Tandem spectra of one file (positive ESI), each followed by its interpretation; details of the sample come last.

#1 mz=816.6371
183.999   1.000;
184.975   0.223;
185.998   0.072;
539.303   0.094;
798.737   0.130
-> Tentative composition C46H89NO8P+. The selected precursor is its M+2 isotope peak. RT = 1381 s

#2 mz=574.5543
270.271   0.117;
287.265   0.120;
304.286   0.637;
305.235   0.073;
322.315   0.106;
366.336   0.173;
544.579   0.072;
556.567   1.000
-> Ion formula C38H72NO2+; adduct and structure open. This scan alone may not settle the call. Some main peaks are unassigned, so the spectrum may be mixed. RT = 1376 s

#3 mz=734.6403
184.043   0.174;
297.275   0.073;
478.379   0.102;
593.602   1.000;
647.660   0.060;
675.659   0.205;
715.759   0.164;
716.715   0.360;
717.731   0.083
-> Tentative composition C42H89NO6P+. This scan alone may not settle the call. RT = 1379 s

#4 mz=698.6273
252.268   0.146 [C17H34N+];
264.268   0.442 [C18H34N+];
265.252   0.223 [C18H33O+];
278.247   0.252 [C18H32NO+];
282.278   1.000 [C18H36NO+];
296.258   0.186 [C18H34NO2+];
300.289   0.372 [C18H38NO2+];
644.596   0.275 [C42H78NO3+ (3 H2O lost)];
662.607   0.614 [C42H80NO4+ (2 H2O lost)];
680.616   0.812 [C42H82NO5+ (H2O lost)]
-> Likely formula C42H83NO6 ([M+H]+, ion C42H84NO6+). (p = 0.91). RT = 1379 s

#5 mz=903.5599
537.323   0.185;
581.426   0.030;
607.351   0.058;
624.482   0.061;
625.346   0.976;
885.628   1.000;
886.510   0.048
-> Tentative composition C55H75N4O7+. This scan alone may not settle the call. RT = 1374 s

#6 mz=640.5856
245.226   0.092 [C18H29+];
262.252   0.667 [C18H32N+];
263.236   0.165 [C18H31O+];
280.263   0.700 [C18H34NO+];
298.273   0.363 [C18H36NO2+];
316.284   0.078 [C18H38NO3+];
342.336   0.107 [C21H44NO2+];
586.555   0.073 [C39H72NO2+ (3 H2O lost)];
604.564   0.287 [C39H74NO3+ (2 H2O lost)];
622.575   1.000 [C39H76NO4+ (H2O lost)]
-> A weak lead: Cer 39:1;O4, C39H77NO5, [M+H]+. (p = 0.59). RT = 1378 s

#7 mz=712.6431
460.399   0.052 [C26H54NO5+];
474.415   0.035 [C27H56NO5+];
488.430   0.442 [C28H58NO5+];
489.433   0.050;
712.644   1.000 [C43H86NO6+ precursor]
-> Tentative composition C43H86NO6+. (p = 0.52). RT = 1375 s

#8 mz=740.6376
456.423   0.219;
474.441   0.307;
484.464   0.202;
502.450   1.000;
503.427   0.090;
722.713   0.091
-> Ion formula C44H86NO7+; adduct and structure open. This scan alone may not settle the call. RT = 1374 s

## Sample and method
Source given for the study: soil microbial community
Instrument: LTQ Orbitrap Velos Pro
Run details: treatment: dry soil, no rewetting; method: LC-MS/MS positive mode, reversed-phase lipidomics; material: arid grassland soil; time: 0 min after wet-up
Data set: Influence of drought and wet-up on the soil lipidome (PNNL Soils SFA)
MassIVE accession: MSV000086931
